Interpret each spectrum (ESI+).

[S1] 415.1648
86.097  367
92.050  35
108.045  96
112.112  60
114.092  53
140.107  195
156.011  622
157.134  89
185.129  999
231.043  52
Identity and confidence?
Likely formula C17H26N4O6S ([M+H]+, ion C17H27N4O6S+). (p = 0.89). RT 1.2 min.
Peaks:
231.043: C8H11N2O4S+ (C9H16N2O2 lost)
185.129: C9H17N2O2+
157.134: C8H17N2O+
156.011: C6H6NO2S+
140.107: C8H14NO+
114.092: C6H12NO+
112.112: C7H14N+
108.045: C6H6NO+
86.097: C5H12N+

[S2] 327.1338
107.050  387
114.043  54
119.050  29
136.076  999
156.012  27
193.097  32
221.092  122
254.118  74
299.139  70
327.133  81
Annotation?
[M+H]+ of C18H18N2O4; probably O=C1NC(Cc2ccc(O)cc2)C(=O)NC1Cc1ccc(O)cc1 or a near isomer. Likely class: Carboxylic acids and derivatives. (p = 0.78). RT 1.2 min.
Peaks:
327.133: C18H19N2O4+ (precursor)
299.139: C17H19N2O3+ (CO lost)
254.118: C16H16NO2+ (C2H3NO2 lost)
221.092: C11H13N2O3+ (C7H6O lost)
136.076: C8H10NO+ (C10H9NO3 lost)
107.050: C7H7O+
Structure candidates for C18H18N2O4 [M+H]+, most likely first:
O=C1NC(Cc2ccc(O)cc2)C(=O)NC1Cc1ccc(O)cc1 0.78
something else 0.22

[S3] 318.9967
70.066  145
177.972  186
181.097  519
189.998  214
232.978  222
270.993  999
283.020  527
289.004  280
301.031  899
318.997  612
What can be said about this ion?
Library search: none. No formula scored well. Precursor loses HCl to 283.020, CH4S to 270.993. RT 1.3 min.

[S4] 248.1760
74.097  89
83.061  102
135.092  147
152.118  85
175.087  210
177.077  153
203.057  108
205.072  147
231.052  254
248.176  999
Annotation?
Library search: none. No formula scored well. Low-mass fragments fit 152.118 C8H14N3+, 135.092 C8H11N2+. RT 1.3 min.

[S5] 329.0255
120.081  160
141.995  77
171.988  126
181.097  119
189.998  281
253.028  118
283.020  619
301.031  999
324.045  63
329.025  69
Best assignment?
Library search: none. Tentative formulas, best first: C11H9N2O10+ (score 0.93, explains 57%). The first would be C11H8N2O10 as [M+H]+. If C11H9N2O10+: main product ions: 301.031 C10H9N2O9+, 283.020 C10H7N2O8+, 189.998 C5H4NO7+. Precursor loses CO to 301.031, CH2O2 to 283.020. RT 1.3 min.

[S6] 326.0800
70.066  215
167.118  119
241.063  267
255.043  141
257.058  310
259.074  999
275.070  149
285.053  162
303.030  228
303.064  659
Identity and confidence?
Reads as iron adduct ion (FeC12H20N3O4+). (p = 0.77). RT 1.3 min.

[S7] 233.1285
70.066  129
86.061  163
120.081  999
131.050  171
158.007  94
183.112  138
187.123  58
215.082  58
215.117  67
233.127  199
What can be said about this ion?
Likely formula C13H16N2O2 ([M+H]+, ion C13H17N2O2+). Likely class: Carboxylic acids and derivatives. (p = 0.82). RT 1.3 min.
Peaks:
233.127: C13H17N2O2+ (precursor)
215.117: C13H15N2O+ (H2O lost)
187.123: C12H15N2+ (CH2O2 lost)
183.112: C9H15N2O2+ (C4H2 lost)
131.050: C9H7O+ (C4H10N2O lost)
120.081: C8H10N+ (C5H7NO2 lost)
86.061: C4H8NO+ (C9H9NO lost)
70.066: C4H8N+ (C9H9NO2 lost)
Structure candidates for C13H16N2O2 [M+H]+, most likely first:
NC(Cc1ccccc1)C(=O)N1CCCC1=O (in silico) 0.09
3-benzyl-1,6-dimethylpiperazine-2,5-dione, CC1C(=O)NC(Cc2ccccc2)C(=O)N1C 0.04
something else 0.87

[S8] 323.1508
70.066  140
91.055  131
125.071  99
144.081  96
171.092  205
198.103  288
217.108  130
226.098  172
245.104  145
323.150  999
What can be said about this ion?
Best ion formula, uncertain: C18H19N4O2+. (p = 0.78). RT 1.3 min.
Peaks:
323.150: C18H19N4O2+ (precursor)
245.104: C12H13N4O2+ (C6H6 lost)
226.098: C13H12N3O+ (C5H7NO lost)
217.108: C11H13N4O+ (C7H6O lost)
198.103: C12H12N3+ (C6H7NO2 lost)
171.092: C11H11N2+ (C7H8N2O2 lost)
144.081: C10H10N+ (C8H9N3O2 lost)
125.071: C6H9N2O+ (C12H10N2O lost)
91.055: C7H7+
70.066: C4H8N+

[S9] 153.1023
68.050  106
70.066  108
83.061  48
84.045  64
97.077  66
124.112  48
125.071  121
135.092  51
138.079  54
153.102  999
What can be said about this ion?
Likely formula C8H12N2O ([M+H]+, ion C8H13N2O+). (p = 0.75). RT 1.3 min.
Peaks:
153.102: C8H13N2O+ (precursor)
138.079: C7H10N2O+•
135.092: C8H11N2+ (H2O lost)
125.071: C6H9N2O+ (C2H4 lost)
97.077: C5H9N2+ (C3H4O lost)
84.045: C4H6NO+ (C4H7N lost)
83.061: C4H7N2+ (C4H6O lost)
70.066: C4H8N+ (C4H5NO lost)
68.050: C4H6N+ (C4H7NO lost)

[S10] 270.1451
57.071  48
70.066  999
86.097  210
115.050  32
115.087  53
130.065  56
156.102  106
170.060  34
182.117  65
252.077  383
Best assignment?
Best ion formula, uncertain: C12H20N3O4+. (p = 0.51). RT 1.3 min.
Peaks:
156.102: C8H14NO2+ (C4H6N2O2 lost)
130.065: C9H8N+ (C3H12N2O4 lost)
115.087: C5H11N2O+ (C7H9NO3 lost)
86.097: C5H12N+ (C7H8N2O4 lost)
70.066: C4H8N+
57.071: C4H9+

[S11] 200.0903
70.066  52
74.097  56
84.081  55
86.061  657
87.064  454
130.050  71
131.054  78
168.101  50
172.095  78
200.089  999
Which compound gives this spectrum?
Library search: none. No formula scored well. Precursor loses CO to 172.095. Low-mass fragments fit 130.050 C5H8NO3+, 86.061 C4H8NO+, 84.081 C5H10N+, 70.066 C4H8N+. RT 1.3 min.

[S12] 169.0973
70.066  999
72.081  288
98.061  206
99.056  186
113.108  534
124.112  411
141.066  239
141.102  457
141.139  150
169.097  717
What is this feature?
[M+H]+ of C8H12N2O2; best candidate, uncertain: Cyclo(-Ala-Pro), CC1N=C(O)C2CCCN2C1=O. (p = 0.64). RT 1.3 min.
Peaks:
169.097: C8H13N2O2+ (precursor)
141.102: C7H13N2O+ (CO lost)
141.066: C6H9N2O2+ (C2H4 lost)
113.108: C6H13N2+ (C2O2 lost)
99.056: C4H7N2O+ (C4H6O lost)
98.061: C5H8NO+ (C3H5NO lost)
72.081: C4H10N+ (C4H3NO2 lost)
70.066: C4H8N+ (C4H5NO2 lost)
Structure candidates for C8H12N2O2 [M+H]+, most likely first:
Cyclo(-Ala-Pro), CC1N=C(O)C2CCCN2C1=O 0.64
3-methyl-6-propan-2-ylidenepiperazine-2,5-dione, CC(C)=C1NC(=O)C(C)NC1=O 0.03
something else 0.33

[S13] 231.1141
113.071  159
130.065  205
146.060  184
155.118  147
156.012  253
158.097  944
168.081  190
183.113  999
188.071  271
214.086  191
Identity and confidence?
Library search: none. No formula scored well. Low-mass fragments fit 158.097 C11H12N+, 155.118 C8H15N2O+, 130.065 C9H8N+, 113.071 C5H9N2O+. Possible markers: 130.065 (indole methylene). RT 1.3 min.

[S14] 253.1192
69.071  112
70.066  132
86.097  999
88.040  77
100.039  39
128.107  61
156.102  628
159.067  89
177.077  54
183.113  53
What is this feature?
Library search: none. No formula scored well. Low-mass fragments fit 159.067 C8H7N4+, 156.102 C8H14NO2+, 128.107 C7H14NO+, 88.040 C3H6NO2+, 86.097 C5H12N+, 70.066 C4H8N+. Possible markers: 86.097 (leucine or isoleucine immonium). RT 1.4 min.

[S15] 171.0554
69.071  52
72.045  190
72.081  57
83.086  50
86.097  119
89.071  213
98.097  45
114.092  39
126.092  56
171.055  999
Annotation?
The ion is C10H7N2O+. This ion alone may not settle the call. RT 1.4 min.

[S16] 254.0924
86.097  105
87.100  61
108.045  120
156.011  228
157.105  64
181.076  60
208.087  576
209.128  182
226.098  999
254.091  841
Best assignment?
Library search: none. Tentative formulas, best first: C14H12N3O2+ (score 0.94, explains 60%). The first would be C14H11N3O2 as [M+H]+. If C14H12N3O2+: main product ions: 226.098 C13H12N3O+, 208.087 C13H10N3+, 181.076 C12H9N2+, 108.045 C6H6NO+. Precursor loses CO to 226.098, CH2O2 to 208.087. RT 1.4 min.

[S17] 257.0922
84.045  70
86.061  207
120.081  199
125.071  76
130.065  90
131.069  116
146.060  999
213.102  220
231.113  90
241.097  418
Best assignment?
Best ion formula, uncertain: C14H13N2O3+. (p = 0.56). RT 1.4 min.
Peaks:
213.102: C13H13N2O+ (CO2 lost)
146.060: C9H8NO+ (C5H5NO2 lost)
130.065: C9H8N+ (C5H5NO3 lost)
125.071: C6H9N2O+ (C8H4O2 lost)
120.081: C8H10N+ (C6H3NO3 lost)
86.061: C4H8NO+ (C10H5NO2 lost)
84.045: C4H6NO+ (C10H7NO2 lost)

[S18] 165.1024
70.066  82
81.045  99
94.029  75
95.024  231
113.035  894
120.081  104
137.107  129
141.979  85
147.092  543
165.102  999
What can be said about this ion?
The ion is C9H13N2O+. (p = 0.93). RT 1.4 min.
Peaks:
165.102: C9H13N2O+ (precursor)
147.092: C9H11N2+ (H2O lost)
137.107: C8H13N2+ (CO lost)
120.081: C8H10N+ (CH3NO lost)
95.024: C4H3N2O+ (C5H10 lost)
94.029: C5H4NO+ (C4H9N lost)
81.045: C4H5N2+ (C5H8O lost)
70.066: C4H8N+ (C5H5NO lost)

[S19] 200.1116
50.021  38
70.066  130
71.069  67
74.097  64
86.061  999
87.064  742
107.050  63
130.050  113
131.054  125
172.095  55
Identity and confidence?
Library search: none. No formula scored well. Low-mass fragments fit 86.061 C4H8NO+, 74.097 C4H12N+, 70.066 C4H8N+. RT 1.4 min.

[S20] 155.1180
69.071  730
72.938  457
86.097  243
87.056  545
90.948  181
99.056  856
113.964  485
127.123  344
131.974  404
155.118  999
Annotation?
Likely formula C8H14N2O ([M+H]+, ion C8H15N2O+). (p = 0.72). RT 1.4 min.
Peaks:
155.118: C8H15N2O+ (precursor)
127.123: C7H15N2+ (CO lost)
99.056: C4H7N2O+ (C4H8 lost)
87.056: C3H7N2O+ (C5H8 lost)
86.097: C5H12N+ (C3H3NO lost)
69.071: C5H9+ (C3H6N2O lost)

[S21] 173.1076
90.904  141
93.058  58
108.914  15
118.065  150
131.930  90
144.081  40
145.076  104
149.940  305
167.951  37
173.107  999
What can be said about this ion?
The ion is C11H13N2+. RT 1.4 min.

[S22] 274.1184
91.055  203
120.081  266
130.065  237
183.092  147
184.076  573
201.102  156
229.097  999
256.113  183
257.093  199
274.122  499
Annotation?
Reads as metal adduct ion. (p = 0.50). RT 1.4 min.

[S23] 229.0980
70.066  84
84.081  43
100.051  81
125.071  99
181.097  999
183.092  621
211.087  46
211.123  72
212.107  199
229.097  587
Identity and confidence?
Likely formula C13H12N2O2 ([M+H]+, ion C13H13N2O2+). RT 1.4 min.

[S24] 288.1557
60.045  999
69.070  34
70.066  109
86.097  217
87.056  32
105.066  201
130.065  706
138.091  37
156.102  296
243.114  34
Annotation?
Likely formula C12H21N3O5 ([M+H]+, ion C12H22N3O5+). This ion alone may not settle the call. (p = 0.82). RT 1.4 min.
Peaks:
156.102: C8H14NO2+ (C4H8N2O3 lost)
130.065: C9H8N+ (C3H14N2O5 lost)
105.066: C3H9N2O2+ (C9H13NO3 lost)
86.097: C5H12N+
70.066: C4H8N+
60.045: C2H6NO+

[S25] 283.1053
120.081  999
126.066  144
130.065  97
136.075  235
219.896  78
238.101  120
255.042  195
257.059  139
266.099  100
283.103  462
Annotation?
[M+Na]+ of C14H16N2O3; probably cyclo(tyrosyl-prolyl), O=C1NC(Cc2ccc(O)cc2)C(=O)N2CCCC12 or a near isomer. Likely class: Carboxylic acids and derivatives. This ion alone may not settle the call. (p = 0.87). RT 1.4 min.
Peaks:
283.103: C14H16N2NaO3+ (precursor)
136.075: C8H10NO+ (C6H6NNaO2 lost)
130.065: C9H8N+ (C5H8NNaO3 lost)
120.081: C8H10N+ (C6H6NNaO3 lost)

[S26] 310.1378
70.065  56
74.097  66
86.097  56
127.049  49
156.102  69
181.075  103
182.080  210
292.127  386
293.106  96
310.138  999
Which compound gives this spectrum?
Best ion formula, uncertain: C12H21N3NaO5+. (p = 0.65). RT 1.4 min.
Peaks:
310.138: C12H21N3NaO5+ (precursor)
292.127: C12H19N3NaO4+ (H2O lost)
182.080: C7H13NNaO3+ (C5H8N2O2 lost)
156.102: C8H14NO2+ (C4H7N2NaO3 lost)
86.097: C5H12N+
74.097: C4H12N+
70.065: C4H8N+

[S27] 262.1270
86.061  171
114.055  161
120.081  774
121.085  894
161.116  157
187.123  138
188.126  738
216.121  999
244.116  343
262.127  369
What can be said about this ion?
Best ion formula, uncertain: C14H17N2O3+. The selected precursor is its M+1 isotope peak. RT 1.5 min.

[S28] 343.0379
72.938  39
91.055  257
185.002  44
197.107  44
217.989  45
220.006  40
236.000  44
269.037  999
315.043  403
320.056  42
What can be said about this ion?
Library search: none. No formula scored well. Precursor loses CO to 315.043, C2H2O3 to 269.037. Low-mass fragments fit 91.055 C7H7+. Possible markers: 91.055 (benzyl or tropylium). RT 1.5 min.

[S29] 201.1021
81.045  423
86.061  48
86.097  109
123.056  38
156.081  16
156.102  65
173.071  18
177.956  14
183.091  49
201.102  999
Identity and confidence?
Likely formula C12H12N2O ([M+H]+, ion C12H13N2O+). (p = 0.86). RT 1.5 min.
Peaks:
201.102: C12H13N2O+ (precursor)
173.071: C10H9N2O+ (C2H4 lost)
123.056: C6H7N2O+ (C6H6 lost)
86.061: C4H8NO+ (C8H5N lost)
81.045: C4H5N2+ (C8H8O lost)
Structure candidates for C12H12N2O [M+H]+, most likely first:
O=C(CCc1cnc[nH]1)c1ccccc1 (in silico) 0.16
something else 0.84

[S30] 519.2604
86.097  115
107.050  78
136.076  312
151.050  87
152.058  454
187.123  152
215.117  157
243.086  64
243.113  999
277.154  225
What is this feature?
Best ion formula, uncertain: C29H35N4O5+. (p = 0.51). RT 1.5 min.
Peaks:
243.113: C14H15N2O2+
187.123: C12H15N2+
152.058: C7H8N2O2+•
151.050: C7H7N2O2+
136.076: C8H10NO+
107.050: C7H7O+
86.097: C5H12N+

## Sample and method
Organism: Bacillus subtilis
Study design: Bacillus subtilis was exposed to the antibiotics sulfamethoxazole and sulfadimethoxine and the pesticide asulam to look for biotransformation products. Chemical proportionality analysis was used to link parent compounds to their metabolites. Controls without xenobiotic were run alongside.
Treatment: asulam
Dataset: ChemProp2-Xenobiotic Metabolism
